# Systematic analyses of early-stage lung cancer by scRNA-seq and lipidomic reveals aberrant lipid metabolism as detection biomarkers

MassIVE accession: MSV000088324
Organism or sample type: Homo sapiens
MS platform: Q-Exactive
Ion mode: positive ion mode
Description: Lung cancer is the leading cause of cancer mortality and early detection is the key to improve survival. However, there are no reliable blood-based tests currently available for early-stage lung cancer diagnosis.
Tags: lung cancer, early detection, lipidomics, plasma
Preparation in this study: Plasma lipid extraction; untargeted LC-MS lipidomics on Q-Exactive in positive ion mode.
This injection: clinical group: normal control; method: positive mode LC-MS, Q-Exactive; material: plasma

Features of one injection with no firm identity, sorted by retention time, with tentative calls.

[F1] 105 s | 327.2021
strong (>30%): 89.0605 [C4H9O2+ from *CCOCCO] 117.0552 [C5H9O3+] 133.0864 [C6H13O3+ from *CCOCCOCCO] 88.1129
medium (5-30%): 59.0614 311.1708 [C13H27O8+ (loss of CH4)] 59.0501 [C3H7O+] 177.1126 [C8H17O4+ from *CCOCCOCCOCCO] 327.2027 [C14H31O8+ (precursor)] 87.0446 [C4H7O2+] 85.0289 [C4H5O2+] 91.9292 103.0760 [C5H11O2+] 311.2070
Assignment: [M+H]+ of C14H30O8, probably heptaethylene glycol, OCCOCCOCCOCCOCCOCCOCCO. Class: Organooxygen compounds. A better scan would help confirm this. Confidence 0.79.
Candidates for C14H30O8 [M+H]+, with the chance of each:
- heptaethylene glycol, OCCOCCOCCOCCOCCOCCOCCO: 0.79
- something else: 0.21

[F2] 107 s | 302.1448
strong (>30%): 102.1284 255.1134 88.1128 302.1449 [C10H24NO9+ (precursor)] 59.0613 241.0970 256.1204 85.0292 [C4H5O2+] 283.1079 256.0927
medium (5-30%): 102.0919 227.1178 284.1123 99.0447 [C5H7O2+] 242.0999 240.0894 89.0603 [C4H9O2+] 226.0743 74.0606 123.0656 [C4H11O4+] 58.0660 81.0707 [C6H9+] 123.1171 [C9H15+] 228.1222 210.0923 87.0446 [C4H7O2+] 227.0800 70.0659 99.0810 [C6H11O+] 69.0342 [C4H5O+]
weak (<5%): 213.1015 284.1798 159.0917 97.0656 [C6H9O+] 105.0551 [C4H9O3+] 60.0816
Assignment: Composition C10H24NO9+; not identified further. A better scan would help confirm this. Confidence 0.93.

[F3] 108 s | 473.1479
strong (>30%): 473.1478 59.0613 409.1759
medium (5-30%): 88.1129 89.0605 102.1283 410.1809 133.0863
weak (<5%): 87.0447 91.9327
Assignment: Low-mass fragments fit 102.1283 C6H16N+, 89.0605 C4H9O2+, 88.1129 C5H14N+, 87.0447 C4H7O2+, 59.0613 C2H7N2+. Commonly read as 89.0605 (polyethylene glycol unit), though other structures fit.

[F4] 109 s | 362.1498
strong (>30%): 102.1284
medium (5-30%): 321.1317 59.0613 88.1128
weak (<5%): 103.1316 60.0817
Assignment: Tentative formulas, best first: C21H20N3O3+ (79% of fragment height). Top candidate: [M+H]+ of C21H19N3O3. Under C21H20N3O3+: fragment formulas: 60.0817 C3H10N+, 59.0613 C2H7N2+.

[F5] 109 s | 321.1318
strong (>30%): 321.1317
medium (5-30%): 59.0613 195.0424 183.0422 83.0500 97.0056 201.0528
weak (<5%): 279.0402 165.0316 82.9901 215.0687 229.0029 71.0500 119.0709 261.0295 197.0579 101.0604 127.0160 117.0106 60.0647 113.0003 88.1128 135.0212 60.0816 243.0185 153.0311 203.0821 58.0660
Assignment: Low-mass fragments fit 119.0709 C5H11O3+, 88.1128 C5H14N+, 60.0816 C3H10N+, 59.0613 C2H7N2+, 58.0660 C3H8N+.

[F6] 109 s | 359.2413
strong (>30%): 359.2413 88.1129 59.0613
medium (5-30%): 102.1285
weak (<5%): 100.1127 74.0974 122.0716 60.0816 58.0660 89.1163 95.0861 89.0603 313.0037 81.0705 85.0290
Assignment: Composition C17H36NaO6+; not identified further. Another ion of the same compound would help confirm this.

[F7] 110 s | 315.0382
strong (>30%): 315.0374 [C7H18NaO8P2+ (precursor)] 85.0292 [C4H5O2+]
medium (5-30%): 59.0613 283.0114 [C6H14NaO7P2+ (loss of CH4O)] 60.0817 118.9873 [CH5NaO3P+] 255.1587 219.0399 [C6H13NaO5P+ (loss of CH5O3P)] 255.1134 86.0324
weak (<5%): 227.1185 88.1129
Assignment: C7H18NaO8P2+; most likely C7H18O8P2 as [M+Na]+. No structure assigned. A better scan would help confirm this. Confidence 0.74.
Candidates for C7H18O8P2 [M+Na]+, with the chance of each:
- CP(=O)(O)OCC(CO)(CO)COP(C)(=O)O: 0.26
- something else: 0.74

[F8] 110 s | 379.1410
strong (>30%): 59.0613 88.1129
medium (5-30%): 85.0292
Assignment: Tentative formulas, best first: C20H19N4O4+ (81% of fragment height). Low-mass fragments fit 88.1129 C5H14N+, 85.0292 C4H5O2+, 59.0613 C2H7N2+.

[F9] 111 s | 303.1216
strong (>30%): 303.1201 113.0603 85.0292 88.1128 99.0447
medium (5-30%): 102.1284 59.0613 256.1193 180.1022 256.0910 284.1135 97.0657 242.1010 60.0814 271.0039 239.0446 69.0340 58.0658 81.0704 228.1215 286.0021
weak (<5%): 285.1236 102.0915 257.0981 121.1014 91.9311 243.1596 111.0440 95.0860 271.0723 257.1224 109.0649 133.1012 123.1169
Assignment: Low-mass fragments fit 102.1284 C6H16N+, 95.0860 C7H11+, 88.1128 C5H14N+, 85.0292 C4H5O2+, 81.0704 C6H9+, 60.0814 C3H10N+, 59.0613 C2H7N2+, 58.0658 C3H8N+. Commonly read as 85.0292 (the acylcarnitine marker), though other structures fit.

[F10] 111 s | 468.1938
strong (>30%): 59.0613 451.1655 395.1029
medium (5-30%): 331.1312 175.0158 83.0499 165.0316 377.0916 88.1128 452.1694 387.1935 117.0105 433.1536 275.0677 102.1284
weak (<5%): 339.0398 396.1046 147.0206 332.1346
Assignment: Low-mass fragments fit 102.1284 C6H16N+, 88.1128 C5H14N+, 59.0613 C2H7N2+.

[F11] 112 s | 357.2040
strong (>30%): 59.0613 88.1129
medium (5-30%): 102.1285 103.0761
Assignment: Low-mass fragments fit 102.1285 C6H16N+, 88.1129 C5H14N+, 59.0613 C2H7N2+.

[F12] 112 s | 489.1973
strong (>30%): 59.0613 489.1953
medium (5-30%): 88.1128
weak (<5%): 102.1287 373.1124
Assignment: Ion formula probably C20H34NaO12+. Another ion of the same compound would help confirm this. Much of the strong signal is not assigned to this ion.

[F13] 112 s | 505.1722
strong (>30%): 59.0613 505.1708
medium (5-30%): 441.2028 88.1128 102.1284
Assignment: Low-mass fragments fit 102.1284 C6H16N+, 88.1128 C5H14N+, 59.0613 C2H7N2+.

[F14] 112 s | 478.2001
strong (>30%): 59.0613 [C2H7N2+] 478.1981 [C26H28N3O6+ (precursor)]
medium (5-30%): 88.1128 [C5H14N+] 297.1238 [C17H17N2O3+] 460.1882 [C26H26N3O5+ (loss of H2O)] 102.1283 [C6H16N+] 450.2037 [C25H28N3O5+ (loss of CO)] 187.1451 [C9H19N2O2+]
weak (<5%): 390.1823 [C23H24N3O3+ (loss of C3H4O3)]
Assignment: Ion formula probably C26H28N3O6+. A better scan would help confirm this. Confidence 0.54.

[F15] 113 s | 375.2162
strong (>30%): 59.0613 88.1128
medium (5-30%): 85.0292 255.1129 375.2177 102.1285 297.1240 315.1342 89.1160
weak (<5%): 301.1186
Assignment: Composition C22H31O5+; not identified further. A better scan would help confirm this. Much of the strong signal is not assigned to this ion.
